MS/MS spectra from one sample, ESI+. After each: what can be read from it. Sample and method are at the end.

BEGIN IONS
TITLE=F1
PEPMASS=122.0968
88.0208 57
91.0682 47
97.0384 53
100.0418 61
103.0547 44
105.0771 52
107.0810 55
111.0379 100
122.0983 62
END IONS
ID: Ion formula probably C8H12N+. Some main peaks are unassigned, so the spectrum may be mixed. RT 1.2 min.

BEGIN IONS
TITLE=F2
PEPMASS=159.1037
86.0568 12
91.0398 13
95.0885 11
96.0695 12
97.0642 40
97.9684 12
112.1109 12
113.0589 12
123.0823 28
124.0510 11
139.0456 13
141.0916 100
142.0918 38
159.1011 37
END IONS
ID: Ion formula probably C8H15O3+. Estimated probability 0.64. RT 1.3 min.
Fragment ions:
  m/z 91.0398 C3H7O3+ (loss of C5H8)
  m/z 97.0642 C6H9O+ (loss of C2H6O2)
  m/z 123.0823 C8H11O+ (loss of 2 H2O)
  m/z 141.0916 C8H13O2+ (loss of H2O)
  m/z 159.1011 precursor

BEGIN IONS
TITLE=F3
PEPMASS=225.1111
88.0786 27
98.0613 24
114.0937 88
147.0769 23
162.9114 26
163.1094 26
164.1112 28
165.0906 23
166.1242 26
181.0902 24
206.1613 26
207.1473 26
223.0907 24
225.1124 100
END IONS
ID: Ion formula probably C10H18NaO4+. The call may need more than this one scan. Some main peaks are unassigned, so the spectrum may be mixed. RT 1.3 min.

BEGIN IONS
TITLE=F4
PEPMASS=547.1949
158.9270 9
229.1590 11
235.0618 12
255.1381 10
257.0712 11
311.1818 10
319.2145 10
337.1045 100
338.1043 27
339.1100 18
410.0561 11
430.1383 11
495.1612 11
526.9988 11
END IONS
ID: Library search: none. Candidate ion formulas, none certain: C26H31N2O11+, score 0.09. RT 1.3 min.

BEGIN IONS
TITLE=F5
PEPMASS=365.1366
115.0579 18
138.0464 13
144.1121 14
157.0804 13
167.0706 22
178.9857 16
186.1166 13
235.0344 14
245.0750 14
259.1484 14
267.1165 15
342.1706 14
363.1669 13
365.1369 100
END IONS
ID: Ion formula probably C20H22NaO5+. This ion alone may not settle the call. RT 1.4 min.

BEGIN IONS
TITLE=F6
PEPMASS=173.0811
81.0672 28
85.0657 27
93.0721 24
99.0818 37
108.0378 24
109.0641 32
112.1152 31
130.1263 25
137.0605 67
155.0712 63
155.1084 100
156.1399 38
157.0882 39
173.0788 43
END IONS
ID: Ion formula probably C8H13O4+. RT 1.4 min.

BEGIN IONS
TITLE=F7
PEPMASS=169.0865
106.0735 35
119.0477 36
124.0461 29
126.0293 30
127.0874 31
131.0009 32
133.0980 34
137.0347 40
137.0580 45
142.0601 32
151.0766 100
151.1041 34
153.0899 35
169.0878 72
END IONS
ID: Ion formula probably C9H13O3+. RT 1.4 min.

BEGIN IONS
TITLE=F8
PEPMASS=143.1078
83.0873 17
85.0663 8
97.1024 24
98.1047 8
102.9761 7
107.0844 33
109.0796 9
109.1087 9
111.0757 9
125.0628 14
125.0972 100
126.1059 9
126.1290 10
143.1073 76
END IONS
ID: Ion C8H15O2+, likely [M+H]+ of C8H14O2; structure open. A better scan would help confirm this. Estimated probability 0.92. RT 1.4 min.
Fragment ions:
  m/z 83.0873 C6H11+ (loss of C2H4O2)
  m/z 85.0663 C5H9O+ (loss of C3H6O)
  m/z 97.1024 C7H13+ (loss of CH2O2)
  m/z 125.0972 C8H13O+ (loss of H2O)
  m/z 143.1073 precursor
Chance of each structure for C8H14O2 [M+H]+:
  0.09 gamma-Octanolactone, CCCCC1CCC(=O)O1
  0.04 3,6-Octanedione, CCC(=O)CCC(=O)CC
  0.03 6-methylheptane-2,5-dione, CC(=O)CCC(=O)C(C)C
  0.03 3-methylheptane-2,6-dione, CC(=O)CCC(C)C(C)=O
  0.03 2,5-Octanedione, CCCC(=O)CCC(C)=O
  0.78 not listed

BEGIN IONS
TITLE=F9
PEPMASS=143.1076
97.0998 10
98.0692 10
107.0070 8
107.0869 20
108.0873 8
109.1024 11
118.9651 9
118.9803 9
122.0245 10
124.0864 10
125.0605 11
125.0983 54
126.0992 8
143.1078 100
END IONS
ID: Ion C8H15O2+, likely [M+H]+ of C8H14O2; structure open. RT 1.4 min.

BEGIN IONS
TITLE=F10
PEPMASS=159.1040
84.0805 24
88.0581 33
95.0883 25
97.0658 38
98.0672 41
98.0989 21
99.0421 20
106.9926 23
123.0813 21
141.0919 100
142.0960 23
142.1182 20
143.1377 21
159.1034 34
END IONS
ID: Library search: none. No confident formula. Mass differences fit CH2O2 + H2O to 95.0883. Low-mass fragments fit 98.0989 C6H12N+. RT 1.5 min.

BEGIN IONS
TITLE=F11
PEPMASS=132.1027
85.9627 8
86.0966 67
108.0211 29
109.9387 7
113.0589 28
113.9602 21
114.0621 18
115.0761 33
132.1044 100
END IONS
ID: Ion C6H14NO2+, likely [M+H]+ of C6H13NO2; structure open. RT 1.5 min.

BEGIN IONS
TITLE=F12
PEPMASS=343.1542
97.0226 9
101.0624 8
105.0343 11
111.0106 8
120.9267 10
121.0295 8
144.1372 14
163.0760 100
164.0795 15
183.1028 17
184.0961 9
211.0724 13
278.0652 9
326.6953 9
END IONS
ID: Tentatively Di(propylene glycol) dibenzoate, CC(COCC(C)OC(=O)c1ccccc1)OC(=O)c1ccccc1 or a related isomer (C20H22O5, [M+H]+). Estimated probability 0.57. RT 1.5 min.
Fragment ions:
  m/z 105.0343 C7H5O+
  m/z 121.0295 C7H5O2+
  m/z 163.0760 C10H11O2+ (loss of C10H12O3)
  m/z 183.1028 C10H15O3+ (loss of C10H8O2)
Chance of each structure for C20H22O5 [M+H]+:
  0.43 Di(propylene glycol) dibenzoate, CC(COCC(C)OC(=O)c1ccccc1)OC(=O)c1ccccc1
  0.57 not listed

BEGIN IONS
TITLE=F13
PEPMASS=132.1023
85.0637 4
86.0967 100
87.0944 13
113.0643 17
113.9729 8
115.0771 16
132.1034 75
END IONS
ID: Ion C6H14NO2+, likely [M+H]+ of C6H13NO2; structure open. Class: Carboxylic acids and derivatives. Estimated probability 0.72. RT 1.5 min.
Fragment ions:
  m/z 86.0967 C5H12N+ (loss of CH2O2)
  m/z 115.0771 C6H11O2+ (loss of NH3)
  m/z 132.1034 precursor
Chance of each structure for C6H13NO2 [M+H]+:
  0.10 Leucine, CC(C)CC(N)C(=O)O
  0.04 Isoleucine, CCC(C)C(N)C(=O)O
  0.86 not listed

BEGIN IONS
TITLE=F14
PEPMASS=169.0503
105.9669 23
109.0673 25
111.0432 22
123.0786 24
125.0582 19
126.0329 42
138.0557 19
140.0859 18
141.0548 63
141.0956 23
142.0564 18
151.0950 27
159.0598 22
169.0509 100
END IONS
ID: Ion C8H9O4+, likely [M+H]+ of C8H8O4; structure open. RT 1.5 min.

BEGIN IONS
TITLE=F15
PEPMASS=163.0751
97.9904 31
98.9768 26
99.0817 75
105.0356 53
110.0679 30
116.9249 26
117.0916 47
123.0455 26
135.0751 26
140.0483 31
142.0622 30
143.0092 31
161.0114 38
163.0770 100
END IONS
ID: Ion formula probably C10H11O2+. A better scan would help confirm this. Some main peaks are unassigned, so the spectrum may be mixed. RT 1.5 min.

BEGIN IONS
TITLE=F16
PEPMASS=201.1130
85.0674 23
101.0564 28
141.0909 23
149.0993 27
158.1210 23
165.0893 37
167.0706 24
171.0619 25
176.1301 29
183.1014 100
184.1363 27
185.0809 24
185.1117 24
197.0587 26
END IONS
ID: Ion formula probably C10H17O4+. Some main peaks are unassigned, so the spectrum may be mixed. RT 1.6 min.

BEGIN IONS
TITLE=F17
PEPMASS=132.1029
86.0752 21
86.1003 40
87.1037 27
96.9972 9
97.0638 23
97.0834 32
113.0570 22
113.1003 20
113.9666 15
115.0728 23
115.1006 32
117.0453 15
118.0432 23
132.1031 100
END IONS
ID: Ion C6H14NO2+, likely [M+H]+ of C6H13NO2; structure open. RT 1.6 min.

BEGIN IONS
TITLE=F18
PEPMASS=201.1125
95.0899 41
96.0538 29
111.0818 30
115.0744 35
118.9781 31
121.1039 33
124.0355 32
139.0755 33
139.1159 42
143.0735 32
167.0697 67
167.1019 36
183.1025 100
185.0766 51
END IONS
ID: Ion formula probably C10H17O4+. RT 1.6 min.

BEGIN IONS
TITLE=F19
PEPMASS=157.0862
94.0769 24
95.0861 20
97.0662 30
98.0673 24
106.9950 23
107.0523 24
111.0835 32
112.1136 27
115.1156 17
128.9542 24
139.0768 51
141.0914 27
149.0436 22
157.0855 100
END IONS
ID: Ion formula probably C8H13O3+. RT 1.6 min.

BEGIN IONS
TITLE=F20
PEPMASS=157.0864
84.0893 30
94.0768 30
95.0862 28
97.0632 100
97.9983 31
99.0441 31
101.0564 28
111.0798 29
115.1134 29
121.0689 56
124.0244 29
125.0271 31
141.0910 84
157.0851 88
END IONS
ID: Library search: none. No confident formula. Mass differences fit CH2O2 to 111.0798. RT 1.6 min.

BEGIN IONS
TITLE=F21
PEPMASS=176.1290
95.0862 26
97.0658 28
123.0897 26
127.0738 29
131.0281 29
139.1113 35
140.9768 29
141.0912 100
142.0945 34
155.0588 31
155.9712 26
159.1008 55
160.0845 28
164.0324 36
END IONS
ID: The ion is C8H18NO3+. Some main peaks are unassigned, so the spectrum may be mixed. RT 1.6 min.

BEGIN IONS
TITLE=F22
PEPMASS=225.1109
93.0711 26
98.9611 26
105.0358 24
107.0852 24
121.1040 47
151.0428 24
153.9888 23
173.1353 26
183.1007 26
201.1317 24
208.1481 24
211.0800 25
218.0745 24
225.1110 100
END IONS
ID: Ion formula probably C10H18NaO4+. The call may need more than this one scan. RT 1.6 min.

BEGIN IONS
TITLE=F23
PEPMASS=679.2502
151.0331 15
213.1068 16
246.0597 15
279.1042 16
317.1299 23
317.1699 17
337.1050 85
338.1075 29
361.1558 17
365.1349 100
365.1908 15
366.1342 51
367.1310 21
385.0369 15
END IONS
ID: Ion formula probably C35H35N8O5S+. Estimated probability 0.57. RT 1.7 min.
Fragment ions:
  m/z 151.0331 C7H7N2S+
Chance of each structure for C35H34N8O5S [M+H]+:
  0.20 [C-]#[N+]C(=Cc1cc2c(s1)-c1ccc(N(C)CCOC(=O)NCc3ccc(COc4nc(N)nc5nc[nH]c45)cc3)cc1C2(C)C)C(=O)OC
  0.07 COC(=O)C(C#N)=Cc1cc2c(s1)-c1ccc(N(C)CCOC(=O)NCc3ccc(COc4nc(N)nc5nc[nH]c45)cc3)cc1C2(C)C
  0.73 not listed

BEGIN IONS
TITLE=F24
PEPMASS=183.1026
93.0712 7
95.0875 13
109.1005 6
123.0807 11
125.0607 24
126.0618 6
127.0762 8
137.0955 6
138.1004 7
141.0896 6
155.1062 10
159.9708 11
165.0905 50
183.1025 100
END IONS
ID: The ion is C10H15O3+. A better scan would help confirm this. RT 1.7 min.

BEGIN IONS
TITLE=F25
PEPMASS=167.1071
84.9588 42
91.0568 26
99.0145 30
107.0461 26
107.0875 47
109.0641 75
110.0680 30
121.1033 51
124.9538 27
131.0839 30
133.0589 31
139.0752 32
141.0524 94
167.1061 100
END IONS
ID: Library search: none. No confident formula. Mass differences fit C2H4 to 139.0752. Low-mass fragments fit 121.1033 C9H13+, 107.0875 C8H11+. RT 1.7 min.

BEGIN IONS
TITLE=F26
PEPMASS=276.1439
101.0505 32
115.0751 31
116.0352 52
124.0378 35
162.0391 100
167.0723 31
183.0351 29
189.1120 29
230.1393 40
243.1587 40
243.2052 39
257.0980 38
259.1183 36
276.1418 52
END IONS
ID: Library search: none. No confident formula. Mass differences fit NH3 to 259.1183, CH2O2 to 230.1393. Low-mass fragments fit 116.0352 C4H6NO3+. RT 1.8 min.

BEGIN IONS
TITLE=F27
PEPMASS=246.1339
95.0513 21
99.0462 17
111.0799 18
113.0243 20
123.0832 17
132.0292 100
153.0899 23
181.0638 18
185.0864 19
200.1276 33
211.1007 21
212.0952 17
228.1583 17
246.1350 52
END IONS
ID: Ion formula probably C11H20NO5+. A better scan would help confirm this. RT 1.8 min.

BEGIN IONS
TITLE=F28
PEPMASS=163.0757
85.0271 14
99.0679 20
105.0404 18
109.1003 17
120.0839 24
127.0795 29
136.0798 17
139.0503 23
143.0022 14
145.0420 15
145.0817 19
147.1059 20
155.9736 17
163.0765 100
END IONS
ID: Ion formula probably C10H11O2+. A better scan would help confirm this. Some main peaks are unassigned, so the spectrum may be mixed. RT 1.8 min.

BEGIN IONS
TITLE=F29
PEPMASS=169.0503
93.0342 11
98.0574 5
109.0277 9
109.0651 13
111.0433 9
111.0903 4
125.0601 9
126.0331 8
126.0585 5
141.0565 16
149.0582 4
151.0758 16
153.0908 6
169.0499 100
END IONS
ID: The ion is C8H9O4+. RT 1.8 min.

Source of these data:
Species: Homo sapiens
Instrument: maXis
Preparation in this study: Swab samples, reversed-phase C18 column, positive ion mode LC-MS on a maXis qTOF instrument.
This injection: material: swab, mouth; method: C18 column, positive mode, maXis
Project: Surferbiome Morocco
Tags: surferbiome, americangut
